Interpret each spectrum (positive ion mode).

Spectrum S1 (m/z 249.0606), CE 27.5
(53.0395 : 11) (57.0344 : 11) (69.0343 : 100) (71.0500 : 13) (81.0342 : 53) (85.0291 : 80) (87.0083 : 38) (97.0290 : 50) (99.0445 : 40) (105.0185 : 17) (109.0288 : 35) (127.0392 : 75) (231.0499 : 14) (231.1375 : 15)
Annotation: Tentatively O=C(O)CC(=O)OCC1OC(O)C(O)C(O)C1O or a related isomer (C9H14O9, [M+H-H2O]+). Confidence 0.52.
Peak assignments: 53.0395 = C4H5+ | 57.0344 = C3H5O+ | 69.0343 = C4H5O+ | 71.0500 = C4H7O+ | 81.0342 = C5H5O+ | 85.0291 = C4H5O2+ | 87.0083 = C3H3O3+ | 97.0290 = C5H5O2+ | 99.0445 = C5H7O2+ | 105.0185 = C3H5O4+ | 109.0288 = C6H5O2+ | 127.0392 = C6H7O3+ | 231.0499 = C9H11O7+ (loss of H2O)
Chance of each structure for C9H14O9 [M+H-H2O]+: 52% O=C(O)CC(=O)OCC1OC(O)C(O)C(O)C1O | 4% O=CC(O)C(O)C(O)C(O)COC(=O)CC(=O)O | 44% other

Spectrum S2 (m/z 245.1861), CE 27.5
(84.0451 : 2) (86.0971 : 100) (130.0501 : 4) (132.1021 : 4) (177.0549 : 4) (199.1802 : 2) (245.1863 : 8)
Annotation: Tentatively Leucylleucine, CC(C)CC(N)C(=O)NC(CC(C)C)C(=O)O or a related isomer (C12H24N2O3, [M+H]+). Class: Carboxylic acids and derivatives. Confidence 0.67.
Peak assignments: 86.0971 = C5H12N+ | 245.1863 = C12H25N2O3+ (precursor)
Chance of each structure for C12H24N2O3 [M+H]+: 10% Leucylleucine, CC(C)CC(N)C(=O)NC(CC(C)C)C(=O)O | 5% Isoleucylisoleucine, CCC(C)C(N)C(=O)NC(C(=O)O)C(C)CC | 4% H-Leu-Ile-OH, CCC(C)C(NC(=O)C(N)CC(C)C)C(=O)O | 81% other

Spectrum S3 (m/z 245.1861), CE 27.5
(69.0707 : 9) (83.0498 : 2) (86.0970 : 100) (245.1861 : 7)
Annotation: Tentatively H-Leu-Ile-OH, CCC(C)C(NC(=O)C(N)CC(C)C)C(=O)O or a related isomer (C12H24N2O3, [M+H]+). Confidence 0.52.
Peak assignments: 69.0707 = C5H9+ | 86.0970 = C5H12N+ | 245.1861 = C12H25N2O3+ (precursor)
Chance of each structure for C12H24N2O3 [M+H]+: 6% Isoleucylisoleucine, CCC(C)C(N)C(=O)NC(C(=O)O)C(C)CC | 5% Leucylleucine, CC(C)CC(N)C(=O)NC(CC(C)C)C(=O)O | 5% H-Leu-Ile-OH, CCC(C)C(NC(=O)C(N)CC(C)C)C(=O)O | 4% H-Ile-Leu-OH, CCC(C)C(N)C(=O)NC(CC(C)C)C(=O)O | 80% other

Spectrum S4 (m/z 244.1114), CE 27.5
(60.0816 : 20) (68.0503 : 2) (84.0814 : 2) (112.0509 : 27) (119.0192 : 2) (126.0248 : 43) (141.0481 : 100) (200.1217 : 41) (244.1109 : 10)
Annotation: Likely S-methyl-ergothioneine, CSc1ncc(CC(C(=O)[O-])[N+](C)(C)C)[nH]1 (C10H17N3O2S, [M+H]+). Confidence 0.80.
Peak assignments: 60.0816 = C3H10N+ protonated trimethylamine | 112.0509 = C4H6N3O+ | 126.0248 = C5H6N2S+• | 141.0481 = C6H9N2S+ | 200.1217 = C9H18N3S+ (loss of CO2) | 244.1109 = C10H18N3O2S+ (precursor)
Chance of each structure for C10H17N3O2S [M+H]+: 80% S-methyl-ergothioneine, CSc1ncc(CC(C(=O)[O-])[N+](C)(C)C)[nH]1 | 20% other

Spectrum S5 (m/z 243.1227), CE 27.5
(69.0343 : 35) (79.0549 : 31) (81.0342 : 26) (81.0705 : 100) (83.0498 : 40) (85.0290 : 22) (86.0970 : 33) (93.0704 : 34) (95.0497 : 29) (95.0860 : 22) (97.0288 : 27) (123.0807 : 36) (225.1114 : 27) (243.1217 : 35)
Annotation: Mass differences fit C6H10O5 to 81.0705. Small ions: 123.0807 C8H11O+, 97.0288 C5H5O2+, 95.0860 C7H11+, 95.0497 C6H7O+, 93.0704 C7H9+, 86.0970 C5H12N+, 85.0290 C4H5O2+, 83.0498 C5H7O+, 81.0705 C6H9+, 81.0342 C5H5O+, 79.0549 C6H7+, 69.0343 C4H5O+. Often a marker: 86.0970 (leucine or isoleucine immonium); isomers are possible.

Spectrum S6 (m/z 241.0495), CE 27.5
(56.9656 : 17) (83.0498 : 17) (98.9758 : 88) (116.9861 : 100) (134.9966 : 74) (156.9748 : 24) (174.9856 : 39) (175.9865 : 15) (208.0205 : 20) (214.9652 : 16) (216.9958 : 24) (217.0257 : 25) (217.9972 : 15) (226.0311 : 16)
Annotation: Probably not a sample metabolite as such: calcium adduct ion, CaC8H13N2O4+. Confidence 0.58.

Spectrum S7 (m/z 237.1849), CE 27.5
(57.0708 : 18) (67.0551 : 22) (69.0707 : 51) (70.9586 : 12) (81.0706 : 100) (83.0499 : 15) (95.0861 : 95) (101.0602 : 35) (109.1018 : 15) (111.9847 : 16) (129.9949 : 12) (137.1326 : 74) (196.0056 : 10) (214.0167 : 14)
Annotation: Likely formula C15H24O2 ([M+H]+, ion C15H25O2+). Confidence 0.85.
Peak assignments: 57.0708 = C4H9+ | 67.0551 = C5H7+ | 69.0707 = C5H9+ | 81.0706 = C6H9+ | 83.0499 = C5H7O+ | 95.0861 = C7H11+ | 101.0602 = C5H9O2+ | 109.1018 = C8H13+ | 137.1326 = C10H17+

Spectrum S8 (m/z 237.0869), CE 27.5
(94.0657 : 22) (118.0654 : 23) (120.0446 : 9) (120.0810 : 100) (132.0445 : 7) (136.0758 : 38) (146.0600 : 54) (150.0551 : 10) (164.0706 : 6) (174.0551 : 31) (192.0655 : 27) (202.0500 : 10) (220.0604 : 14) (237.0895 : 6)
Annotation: Likely Formylkynurenine, NC(CC(=O)c1ccccc1NC=O)C(=O)O (C11H12N2O4, [M+H]+). Class: Organooxygen compounds. Confidence 0.88.
Peak assignments: 94.0657 = C6H8N+ | 118.0654 = C8H8N+ | 120.0446 = C7H6NO+ (*c1ccccc1NC=O) | 120.0810 = C8H10N+ | 132.0445 = C8H6NO+ | 136.0758 = C8H10NO+ | 146.0600 = C9H8NO+ (loss of C2H5NO3) | 150.0551 = C8H8NO2+ (*C(=O)c1ccccc1NC=O) | 164.0706 = C9H10NO2+ (*CC(=O)c1ccccc1NC=O) | 174.0551 = C10H8NO2+ (loss of CH5NO2) | 192.0655 = C10H10NO3+ (loss of CH3NO) | 202.0500 = C11H8NO3+ (loss of H2O + NH3) | 220.0604 = C11H10NO4+ (loss of NH3) | 237.0895 = C11H13N2O4+ (precursor)
Chance of each structure for C11H12N2O4 [M+H]+: 88% Formylkynurenine, NC(CC(=O)c1ccccc1NC=O)C(=O)O | 12% other

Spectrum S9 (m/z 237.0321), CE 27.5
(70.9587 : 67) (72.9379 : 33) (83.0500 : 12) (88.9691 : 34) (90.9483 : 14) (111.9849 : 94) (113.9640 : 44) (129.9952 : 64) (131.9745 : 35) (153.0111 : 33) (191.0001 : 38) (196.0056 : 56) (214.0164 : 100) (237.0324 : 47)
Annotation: Probably not a sample metabolite as such: iron adduct ion, FeC9H13N2O2+. Confidence 0.85.

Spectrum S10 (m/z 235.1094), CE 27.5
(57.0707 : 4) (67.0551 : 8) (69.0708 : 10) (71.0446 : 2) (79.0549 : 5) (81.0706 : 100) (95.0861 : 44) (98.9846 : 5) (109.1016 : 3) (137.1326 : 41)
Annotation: Ion formula probably C10H20O4P+. Confidence 0.71.
Peak assignments: 57.0707 = C4H9+ | 67.0551 = C5H7+ | 69.0708 = C5H9+ | 79.0549 = C6H7+ | 81.0706 = C6H9+ | 95.0861 = C7H11+ | 98.9846 = H4O4P+ | 137.1326 = C10H17+ (loss of H3PO4)

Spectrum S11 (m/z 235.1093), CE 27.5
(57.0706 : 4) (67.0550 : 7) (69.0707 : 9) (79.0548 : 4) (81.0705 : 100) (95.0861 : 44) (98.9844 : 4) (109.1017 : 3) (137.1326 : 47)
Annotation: Ion formula probably C10H20O4P+. Confidence 0.71.
Peak assignments: 57.0706 = C4H9+ | 67.0550 = C5H7+ | 69.0707 = C5H9+ | 79.0548 = C6H7+ | 81.0705 = C6H9+ | 95.0861 = C7H11+ | 137.1326 = C10H17+ (loss of H3PO4)

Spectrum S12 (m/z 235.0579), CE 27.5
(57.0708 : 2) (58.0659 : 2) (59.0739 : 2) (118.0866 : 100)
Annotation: Ranked ion formulas (unconfirmed): C8H15N2O2S2+, score 0.11. Small ions: 118.0866 C5H12NO2+.

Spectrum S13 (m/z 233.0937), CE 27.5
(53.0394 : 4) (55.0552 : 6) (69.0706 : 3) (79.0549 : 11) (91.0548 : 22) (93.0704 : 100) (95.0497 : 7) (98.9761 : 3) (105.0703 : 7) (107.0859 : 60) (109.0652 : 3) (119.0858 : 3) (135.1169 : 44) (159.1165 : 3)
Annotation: Ion formula probably C10H18O4P+. Confidence 0.87.
Peak assignments: 55.0552 = C4H7+ | 79.0549 = C6H7+ | 91.0548 = C7H7+ | 93.0704 = C7H9+ | 95.0497 = C6H7O+ | 105.0703 = C8H9+ | 107.0859 = C8H11+ | 135.1169 = C10H15+ (loss of H3PO4)

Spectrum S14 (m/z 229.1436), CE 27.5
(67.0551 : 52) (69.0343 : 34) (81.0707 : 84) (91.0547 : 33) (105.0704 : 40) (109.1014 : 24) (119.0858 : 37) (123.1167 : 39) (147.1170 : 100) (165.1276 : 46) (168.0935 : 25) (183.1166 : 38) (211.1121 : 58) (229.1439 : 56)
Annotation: Probably FA 12:2;O2, C12H20O4, as [M+H]+. Confidence 0.78.
Peak assignments: 67.0551 = C5H7+ | 69.0343 = C4H5O+ | 81.0707 = C6H9+ | 91.0547 = C7H7+ | 105.0704 = C8H9+ | 109.1014 = C8H13+ | 119.0858 = C9H11+ | 123.1167 = C9H15+ | 147.1170 = C11H15+ (loss of CH6O4) | 165.1276 = C11H17O+ (loss of CH2O2 + H2O) | 229.1439 = C12H21O4+ (precursor)

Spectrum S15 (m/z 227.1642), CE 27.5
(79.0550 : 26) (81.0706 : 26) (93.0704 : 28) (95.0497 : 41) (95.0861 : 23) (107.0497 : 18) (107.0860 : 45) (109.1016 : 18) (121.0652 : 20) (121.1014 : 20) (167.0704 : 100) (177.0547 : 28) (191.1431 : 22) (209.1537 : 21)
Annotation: Likely formula C13H22O3 ([M+H]+, ion C13H23O3+). Confidence 0.88.
Peak assignments: 79.0550 = C6H7+ | 81.0706 = C6H9+ | 93.0704 = C7H9+ | 95.0497 = C6H7O+ | 95.0861 = C7H11+ | 107.0497 = C7H7O+ | 107.0860 = C8H11+ | 109.1016 = C8H13+ | 121.0652 = C8H9O+ | 121.1014 = C9H13+ | 191.1431 = C13H19O+ (loss of 2 H2O) | 209.1537 = C13H21O2+ (loss of H2O)

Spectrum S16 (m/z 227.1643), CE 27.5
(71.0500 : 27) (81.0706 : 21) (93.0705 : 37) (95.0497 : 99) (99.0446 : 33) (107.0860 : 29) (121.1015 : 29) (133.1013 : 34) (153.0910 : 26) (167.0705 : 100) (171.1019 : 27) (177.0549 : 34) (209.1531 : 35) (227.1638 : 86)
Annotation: Likely formula C13H22O3 ([M+H]+, ion C13H23O3+). Confidence 0.90.
Peak assignments: 71.0500 = C4H7O+ | 81.0706 = C6H9+ | 93.0705 = C7H9+ | 95.0497 = C6H7O+ | 99.0446 = C5H7O2+ | 107.0860 = C8H11+ | 121.1015 = C9H13+ | 133.1013 = C10H13+ (loss of C3H10O3) | 153.0910 = C9H13O2+ (loss of C4H10O) | 171.1019 = C9H15O3+ (loss of C4H8) | 227.1638 = C13H23O3+ (precursor)

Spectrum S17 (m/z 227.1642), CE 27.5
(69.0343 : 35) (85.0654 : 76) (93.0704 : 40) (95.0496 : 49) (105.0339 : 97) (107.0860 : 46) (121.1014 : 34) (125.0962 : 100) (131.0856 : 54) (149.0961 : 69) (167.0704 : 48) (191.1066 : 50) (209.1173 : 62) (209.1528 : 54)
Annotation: Small ions: 125.0962 C8H13O+, 121.1014 C9H13+, 107.0860 C8H11+, 95.0496 C6H7O+, 93.0704 C7H9+, 85.0654 C5H9O+.

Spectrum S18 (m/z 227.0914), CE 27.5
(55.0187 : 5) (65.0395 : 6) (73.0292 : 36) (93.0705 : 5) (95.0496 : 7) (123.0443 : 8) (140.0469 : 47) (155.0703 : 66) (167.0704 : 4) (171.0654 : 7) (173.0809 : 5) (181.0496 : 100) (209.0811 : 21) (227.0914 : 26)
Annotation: Tentatively COc1cc(C(=O)CCO)cc(OC)c1O (C11H14O5, [M+H]+). Class: Organooxygen compounds. Confidence 0.67.
Peak assignments: 55.0187 = C3H3O+ | 65.0395 = C5H5+ | 73.0292 = C3H5O2+ | 93.0705 = C7H9+ | 95.0496 = C6H7O+ | 123.0443 = C7H7O2+ | 140.0469 = C7H8O3+• | 155.0703 = C8H11O3+ (loss of C3H4O2) | 167.0704 = C9H11O3+ (loss of C2H4O2) | 171.0654 = C8H11O4+ (loss of C3H4O) | 173.0809 = C8H13O4+ (loss of C3H2O) | 181.0496 = C9H9O4+ (loss of C2H6O) | 209.0811 = C11H13O4+ (loss of H2O) | 227.0914 = C11H15O5+ (precursor)
Chance of each structure for C11H14O5 [M+H]+: 67% COc1cc(C(=O)CCO)cc(OC)c1O | 33% other

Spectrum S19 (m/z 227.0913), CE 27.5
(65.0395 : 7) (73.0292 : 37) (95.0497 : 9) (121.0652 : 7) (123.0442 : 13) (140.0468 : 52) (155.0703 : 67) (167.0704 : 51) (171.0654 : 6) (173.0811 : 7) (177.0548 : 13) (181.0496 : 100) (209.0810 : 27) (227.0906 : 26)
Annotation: Likely COc1cc(C(=O)CCO)cc(OC)c1O (C11H14O5, [M+H]+). Class: Organooxygen compounds. Confidence 0.71.
Peak assignments: 65.0395 = C5H5+ | 73.0292 = C3H5O2+ | 95.0497 = C6H7O+ | 121.0652 = C8H9O+ | 123.0442 = C7H7O2+ | 140.0468 = C7H8O3+• | 155.0703 = C8H11O3+ (*c1cc(OC)c(O)c(OC)c1) | 167.0704 = C9H11O3+ (loss of C2H4O2) | 171.0654 = C8H11O4+ (loss of C3H4O) | 173.0811 = C8H13O4+ (loss of C3H2O) | 177.0548 = C10H9O3+ (loss of CH6O2) | 181.0496 = C9H9O4+ (loss of C2H6O) | 209.0810 = C11H13O4+ (loss of H2O) | 227.0906 = C11H15O5+ (precursor)
Chance of each structure for C11H14O5 [M+H]+: 71% COc1cc(C(=O)CCO)cc(OC)c1O | 29% other

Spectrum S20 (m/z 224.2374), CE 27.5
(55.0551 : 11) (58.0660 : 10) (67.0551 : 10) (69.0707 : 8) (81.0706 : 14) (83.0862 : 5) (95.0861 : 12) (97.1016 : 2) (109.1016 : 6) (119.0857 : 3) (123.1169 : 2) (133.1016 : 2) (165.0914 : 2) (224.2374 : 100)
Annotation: Likely formula C15H29N ([M+H]+, ion C15H30N+). Confidence 0.74.
Peak assignments: 55.0551 = C4H7+ | 58.0660 = C3H8N+ | 67.0551 = C5H7+ | 69.0707 = C5H9+ | 81.0706 = C6H9+ | 83.0862 = C6H11+ | 95.0861 = C7H11+ | 97.1016 = C7H13+ | 109.1016 = C8H13+ | 123.1169 = C9H15+ | 224.2374 = C15H30N+ (precursor)

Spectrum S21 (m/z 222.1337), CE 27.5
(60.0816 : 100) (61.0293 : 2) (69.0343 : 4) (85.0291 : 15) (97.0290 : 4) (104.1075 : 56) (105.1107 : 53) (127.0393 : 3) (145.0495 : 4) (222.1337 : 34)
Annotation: Ion formula probably C9H20NO5+. Confidence 0.61.
Peak assignments: 60.0816 = C3H10N+ | 85.0291 = C4H5O2+ | 97.0290 = C5H5O2+ | 104.1075 = C5H14NO+ | 222.1337 = C9H20NO5+ (precursor)
Chance of each structure: 24% C[N+](C)(C)C1OC(CO)C(O)C(O)C1O as [M]+ | 4% C[N+](C)(C)C1C(O)OC(CO)C(O)C1O as [M]+ | 4% CC(C)NC(O)C1OC(CO)C(O)C1O as [M+H]+ | 68% other

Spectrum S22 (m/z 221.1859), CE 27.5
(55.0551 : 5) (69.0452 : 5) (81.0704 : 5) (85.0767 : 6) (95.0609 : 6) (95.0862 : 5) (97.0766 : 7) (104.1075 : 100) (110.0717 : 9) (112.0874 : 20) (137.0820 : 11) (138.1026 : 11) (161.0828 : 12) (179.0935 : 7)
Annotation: Ranked ion formulas (unconfirmed): C10H25N2O3+, score 0.14. Small ions: 104.1075 C5H14NO+. Often a marker: 104.1075 (choline); isomers are possible.

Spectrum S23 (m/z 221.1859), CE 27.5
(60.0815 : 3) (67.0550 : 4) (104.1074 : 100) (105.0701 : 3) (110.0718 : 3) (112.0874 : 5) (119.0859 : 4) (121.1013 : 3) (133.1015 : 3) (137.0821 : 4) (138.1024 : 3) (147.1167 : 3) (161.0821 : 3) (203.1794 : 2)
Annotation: Ranked ion formulas (unconfirmed): C10H25N2O3+, score 0.26. Small ions: 104.1074 C5H14NO+. Often a marker: 104.1074 (choline); isomers are possible.

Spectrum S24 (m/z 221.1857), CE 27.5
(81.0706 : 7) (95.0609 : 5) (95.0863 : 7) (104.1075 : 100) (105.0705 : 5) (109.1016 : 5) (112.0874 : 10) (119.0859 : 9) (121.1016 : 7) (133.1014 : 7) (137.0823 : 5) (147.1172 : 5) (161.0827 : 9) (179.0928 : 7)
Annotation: Ranked ion formulas (unconfirmed): C10H25N2O3+, score 0.13. Small ions: 104.1075 C5H14NO+. Often a marker: 104.1075 (choline); isomers are possible.

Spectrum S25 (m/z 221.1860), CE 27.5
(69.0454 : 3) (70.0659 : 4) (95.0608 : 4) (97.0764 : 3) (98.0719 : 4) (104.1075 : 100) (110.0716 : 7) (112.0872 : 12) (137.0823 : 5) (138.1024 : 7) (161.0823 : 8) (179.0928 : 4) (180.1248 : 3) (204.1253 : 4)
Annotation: Ranked ion formulas (unconfirmed): C10H25N2O3+, score 0.40. Small ions: 104.1075 C5H14NO+. Often a marker: 104.1075 (choline); isomers are possible.

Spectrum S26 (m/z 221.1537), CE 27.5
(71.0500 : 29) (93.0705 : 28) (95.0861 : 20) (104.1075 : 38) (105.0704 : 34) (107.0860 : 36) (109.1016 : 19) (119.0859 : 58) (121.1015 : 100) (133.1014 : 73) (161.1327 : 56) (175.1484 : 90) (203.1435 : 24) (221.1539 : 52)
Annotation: Likely formula C14H20O2 ([M+H]+, ion C14H21O2+). Confidence 0.80.
Peak assignments: 71.0500 = C4H7O+ | 93.0705 = C7H9+ | 95.0861 = C7H11+ | 105.0704 = C8H9+ | 107.0860 = C8H11+ | 109.1016 = C8H13+ | 119.0859 = C9H11+ | 121.1015 = C9H13+ | 133.1014 = C10H13+ (loss of C4H8O2) | 161.1327 = C12H17+ (loss of C2H4O2) | 175.1484 = C13H19+ (loss of CH2O2) | 203.1435 = C14H19O+ (loss of H2O) | 221.1539 = C14H21O2+ (precursor)

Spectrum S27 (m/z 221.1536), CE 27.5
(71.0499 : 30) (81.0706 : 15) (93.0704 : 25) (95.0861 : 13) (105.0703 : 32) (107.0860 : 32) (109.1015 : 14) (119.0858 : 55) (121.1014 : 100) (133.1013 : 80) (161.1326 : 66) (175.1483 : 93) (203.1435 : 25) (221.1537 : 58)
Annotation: Likely formula C14H20O2 ([M+H]+, ion C14H21O2+). Confidence 0.81.
Peak assignments: 71.0499 = C4H7O+ | 81.0706 = C6H9+ | 93.0704 = C7H9+ | 95.0861 = C7H11+ | 105.0703 = C8H9+ | 107.0860 = C8H11+ | 109.1015 = C8H13+ | 119.0858 = C9H11+ | 121.1014 = C9H13+ | 133.1013 = C10H13+ (loss of C4H8O2) | 161.1326 = C12H17+ (loss of C2H4O2) | 175.1483 = C13H19+ (loss of CH2O2) | 203.1435 = C14H19O+ (loss of H2O) | 221.1537 = C14H21O2+ (precursor)

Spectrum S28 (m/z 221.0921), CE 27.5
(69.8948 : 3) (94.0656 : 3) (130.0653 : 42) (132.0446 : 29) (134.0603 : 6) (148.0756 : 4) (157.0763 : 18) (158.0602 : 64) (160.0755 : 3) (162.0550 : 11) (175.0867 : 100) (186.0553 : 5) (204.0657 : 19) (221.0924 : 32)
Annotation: Tentatively Oxindolylalanine, NC(CC1C(=O)Nc2ccccc21)C(=O)O (C11H12N2O3, [M+H]+). Class: Indoles and derivatives. Confidence 0.63.
Peak assignments: 130.0653 = C9H8N+ (loss of C2H5NO3) | 132.0446 = C8H6NO+ (loss of C3H7NO2) | 134.0603 = C8H8NO+ (loss of C3H5NO2) | 148.0756 = C9H10NO+ (loss of C2H3NO2) | 157.0763 = C10H9N2+ (loss of CH2O2 + H2O) | 158.0602 = C10H8NO+ (loss of CH5NO2) | 162.0550 = C9H8NO2+ (loss of C2H5NO) | 175.0867 = C10H11N2O+ (loss of CH2O2) | 186.0553 = C11H8NO2+ (loss of H2O + NH3) | 204.0657 = C11H10NO3+ (loss of NH3) | 221.0924 = C11H13N2O3+ (precursor)
Chance of each structure for C11H12N2O3 [M+H]+: 63% Oxindolylalanine, NC(CC1C(=O)Nc2ccccc21)C(=O)O | 4% O=C(O)C1CC2c3ccccc3NOC2N1 | 4% 2-(3-amino-2-oxo-3,4-dihydro-1H-quinolin-4-yl)acetic acid, NC1C(=O)Nc2ccccc2C1CC(=O)O | 3% O=C(O)C1CC2(O)c3ccccc3NC2N1 | 26% other

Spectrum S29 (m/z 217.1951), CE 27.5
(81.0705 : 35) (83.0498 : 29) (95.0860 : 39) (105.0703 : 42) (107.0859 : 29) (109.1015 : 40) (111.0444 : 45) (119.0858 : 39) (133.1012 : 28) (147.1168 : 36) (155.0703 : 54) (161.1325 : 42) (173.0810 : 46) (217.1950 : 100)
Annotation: Ion formula probably C16H25+. Confidence 0.81.
Peak assignments: 81.0705 = C6H9+ | 95.0860 = C7H11+ | 105.0703 = C8H9+ | 107.0859 = C8H11+ | 109.1015 = C8H13+ | 119.0858 = C9H11+ (loss of C7H14) | 133.1012 = C10H13+ (loss of C6H12) | 147.1168 = C11H15+ (loss of C5H10) | 161.1325 = C12H17+ (loss of C4H8) | 217.1950 = C16H25+ (precursor)

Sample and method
Study organism: Solidago canadensis
Mass spectrometer: Q Exactive
Title: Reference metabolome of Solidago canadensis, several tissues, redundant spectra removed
